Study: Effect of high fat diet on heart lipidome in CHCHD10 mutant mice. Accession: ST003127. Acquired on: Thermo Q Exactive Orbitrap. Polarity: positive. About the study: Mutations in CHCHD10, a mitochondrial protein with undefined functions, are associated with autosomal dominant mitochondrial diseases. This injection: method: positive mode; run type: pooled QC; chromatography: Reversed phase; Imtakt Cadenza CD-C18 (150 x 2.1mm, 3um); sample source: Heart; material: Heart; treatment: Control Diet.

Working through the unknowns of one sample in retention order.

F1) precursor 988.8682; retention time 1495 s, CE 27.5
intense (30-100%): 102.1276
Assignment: Tentative composition C65H114NO5+. Another ion of the same compound would help confirm this. (p = 0.78) The spectrum may be mixed.
Annotated peaks: 102.1276 = C6H16N+

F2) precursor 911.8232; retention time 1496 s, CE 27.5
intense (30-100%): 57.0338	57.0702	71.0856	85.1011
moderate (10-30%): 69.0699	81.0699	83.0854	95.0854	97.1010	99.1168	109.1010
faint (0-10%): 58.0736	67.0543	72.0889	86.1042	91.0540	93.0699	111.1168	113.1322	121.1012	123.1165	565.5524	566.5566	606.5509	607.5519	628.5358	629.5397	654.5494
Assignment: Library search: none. No formula scored well. By mass alone: 123.1165 C9H15+, 121.1012 C9H13+, 113.1322 C8H17+, 111.1168 C8H15+, 109.1010 C8H13+, 99.1168 C7H15+, 97.1010 C7H13+, 95.0854 C7H11+, 93.0699 C7H9+, 91.0540 C7H7+, 85.1011 C6H13+, 83.0854 C6H11+, 81.0699 C6H9+, 71.0856 C5H11+, 69.0699 C5H9+, 67.0543 C5H7+, 57.0702 C4H9+, 57.0338 C3H5O+.

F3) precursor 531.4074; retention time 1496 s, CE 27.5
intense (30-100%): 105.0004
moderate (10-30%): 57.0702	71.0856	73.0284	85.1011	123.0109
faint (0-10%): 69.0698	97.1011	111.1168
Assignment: Likely CCCCCCCCCCCCOC(=O)CCSCCC(=O)OCCCCCCC(O)CCCCC or a close isomer (C30H58O5S, [M+H]+). Likely class: Carboxylic acids and derivatives. (p = 0.87).
Annotated peaks: 123.0109 = C3H7O3S+; 111.1168 = C8H15+; 105.0004 = C3H5O2S+; 97.1011 = C7H13+; 85.1011 = C6H13+; 73.0284 = C3H5O2+; 71.0856 = C5H11+; 69.0698 = C5H9+; 57.0702 = C4H9+
Candidates for C30H58O5S [M+H]+, with the chance of each: 30% Didodecyl 3,3'-sulphinylbispropionate, CCCCCCCCCCCCOC(=O)CC[S+]([O-])CCC(=O)OCCCCCCCCCCCC; 5% CCCCCCCCCCCCOC(=O)CCSCCC(=O)OCCCCCCC(O)CCCCC; 4% CCCCCCCCCCCCOC(=O)CCSCC(O)C(=O)OCCCCCCCCCCCC; 3% CC(C)CCCCCCCCCOC(=O)CC[S+]([O-])CCC(=O)OCCCCCCCCCC(C)C (in silico); 3% CCCCCCCCCCCCOC(=O)CCSCCC(=O)OCCCCCCCCCCCCO (in silico); 55% not listed
